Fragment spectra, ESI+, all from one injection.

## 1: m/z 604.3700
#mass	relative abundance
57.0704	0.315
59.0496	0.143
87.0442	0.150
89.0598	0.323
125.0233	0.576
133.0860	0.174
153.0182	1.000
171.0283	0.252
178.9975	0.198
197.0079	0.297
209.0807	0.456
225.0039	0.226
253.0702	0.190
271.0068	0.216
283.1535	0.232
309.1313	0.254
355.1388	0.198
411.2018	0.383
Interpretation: Fragments with one fitting formula: 133.0860 C6H13O3+, 89.0598 C4H9O2+, 87.0442 C4H7O2+, 59.0496 C3H7O+, 57.0704 C4H9+. It comes off at 321 s.

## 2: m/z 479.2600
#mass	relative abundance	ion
55.0548	0.131	C4H7+
57.0703	0.248	C4H9+
69.0700	0.042	C5H9+
71.0858	0.197	C5H11+
73.0650	0.099	C4H9O+
83.0855	0.046	C6H11+
85.1014	0.144	C6H13+
87.0441	0.812	C4H7O2+
89.0597	0.255	C4H9O2+
109.1013	0.038	C8H13+
133.0857	0.173	C6H13O3+
195.1224	0.035	C8H19O5+
239.1485	0.095	C10H23O6+
377.3272	0.050
423.1990	0.186	C20H32NaO8+ (C4H8 lost)
443.3503	0.040
447.3457	0.036
479.2608	1.000	C24H40NaO8+ (precursor)
Interpretation: Ion formula probably C24H40NaO8+. This ion alone may not settle the call. Estimated probability 0.73. It comes off at 309 s.

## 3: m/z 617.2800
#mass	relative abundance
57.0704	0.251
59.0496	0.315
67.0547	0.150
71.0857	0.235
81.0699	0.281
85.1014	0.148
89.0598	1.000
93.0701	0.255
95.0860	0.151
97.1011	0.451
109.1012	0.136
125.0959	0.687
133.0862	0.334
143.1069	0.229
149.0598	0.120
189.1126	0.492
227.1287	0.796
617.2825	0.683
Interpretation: Ranked ion formulas (unconfirmed): C29H45O14+ (score 0.84, explains 97%). The first would be C29H44O14 as [M+H]+. If C29H45O14+: fragment formulas: 227.1287 C12H19O4+, 189.1126 C9H17O4+, 149.0598 C9H9O2+, 143.1069 C8H15O2+, 133.0862 C6H13O3+, 125.0959 C8H13O+, 109.1012 C8H13+, 97.1011 C7H13+, 95.0860 C7H11+, 93.0701 C7H9+, 89.0598 C4H9O2+, 85.1014 C6H13+, 81.0699 C6H9+, 71.0857 C5H11+, 67.0547 C5H7+, 59.0496 C3H7O+, 57.0704 C4H9+. It comes off at 240 s.

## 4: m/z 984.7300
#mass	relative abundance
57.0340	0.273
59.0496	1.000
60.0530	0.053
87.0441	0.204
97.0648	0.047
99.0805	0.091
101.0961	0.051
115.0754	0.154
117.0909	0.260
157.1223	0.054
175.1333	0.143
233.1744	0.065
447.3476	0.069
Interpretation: Fragments with one fitting formula: 99.0805 C6H11O+, 87.0441 C4H7O2+, 59.0496 C3H7O+, 57.0340 C3H5O+. It comes off at 307 s.

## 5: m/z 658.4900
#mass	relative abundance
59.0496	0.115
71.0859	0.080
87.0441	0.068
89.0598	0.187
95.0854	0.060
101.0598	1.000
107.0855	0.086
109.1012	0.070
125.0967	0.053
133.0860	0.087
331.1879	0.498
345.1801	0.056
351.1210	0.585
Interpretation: Fragments with one fitting formula: 133.0860 C6H13O3+, 125.0967 C8H13O+, 109.1012 C8H13+, 107.0855 C8H11+, 101.0598 C5H9O2+, 95.0854 C7H11+, 89.0598 C4H9O2+, 87.0441 C4H7O2+, 71.0859 C5H11+, 59.0496 C3H7O+. It comes off at 244 s.

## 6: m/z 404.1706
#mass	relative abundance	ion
67.0546	0.070	C5H7+
71.0859	0.102	C5H11+
81.0702	0.114	C6H9+
83.0606	0.070
93.0698	0.071	C7H9+
95.0856	0.080	C7H11+
105.0336	0.584	C7H5O+
109.1012	0.070	C8H13+
149.0598	1.000	C9H9O2+
150.0637	0.079
163.0756	0.260	C10H11O2+
177.0547	0.107	C10H9O3+
177.0912	0.076	C11H13O2+
206.0897	0.083
221.0817	0.076	C12H13O4+
273.0487	0.097
291.0591	0.115
347.1223	0.127
Interpretation: Likely formula C21H22O7 ([M+NH4]+, ion C21H26NO7+). Estimated probability 0.88. It comes off at 246 s.
Possible structures for C21H22O7 [M+NH4]+ (probability): O=C(OCCOCCOCCOC(=O)c1ccccc1)C(=O)c1ccccc1: 30%; CC(OC(=O)c1ccccc1)C(=O)OCCOCCOC(=O)c1ccccc1 (in silico): 8%; not listed: 62%

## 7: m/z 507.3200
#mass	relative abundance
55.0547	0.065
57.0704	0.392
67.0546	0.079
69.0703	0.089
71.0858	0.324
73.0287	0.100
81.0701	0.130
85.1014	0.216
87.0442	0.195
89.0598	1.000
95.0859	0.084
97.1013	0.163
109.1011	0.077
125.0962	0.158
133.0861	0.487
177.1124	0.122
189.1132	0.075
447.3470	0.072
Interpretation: Fragments with one fitting formula: 133.0861 C6H13O3+, 125.0962 C8H13O+, 109.1011 C8H13+, 97.1013 C7H13+, 95.0859 C7H11+, 89.0598 C4H9O2+, 87.0442 C4H7O2+, 85.1014 C6H13+, 81.0701 C6H9+, 73.0287 C3H5O2+, 71.0858 C5H11+, 69.0703 C5H9+, 67.0546 C5H7+, 57.0704 C4H9+, 55.0547 C4H7+. It comes off at 272 s.

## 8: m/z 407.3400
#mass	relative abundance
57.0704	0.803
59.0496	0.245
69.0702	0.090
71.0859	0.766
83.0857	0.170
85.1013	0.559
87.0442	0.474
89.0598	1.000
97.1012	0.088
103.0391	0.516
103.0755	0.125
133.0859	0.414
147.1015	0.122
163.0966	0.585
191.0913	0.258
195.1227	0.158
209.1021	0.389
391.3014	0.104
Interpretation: Fragments with one fitting formula: 103.0755 C5H11O2+, 103.0391 C4H7O3+, 97.1012 C7H13+, 89.0598 C4H9O2+, 87.0442 C4H7O2+, 85.1013 C6H13+, 83.0857 C6H11+, 71.0859 C5H11+, 69.0702 C5H9+, 59.0496 C3H7O+, 57.0704 C4H9+. It comes off at 281 s.

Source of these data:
Organism: Homo sapiens
Mass spectrometer: Q Exactive
Extract: ethanol-water (9:1)
Method: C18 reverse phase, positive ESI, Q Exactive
Material: arm skin swab
Time: day 1
Repository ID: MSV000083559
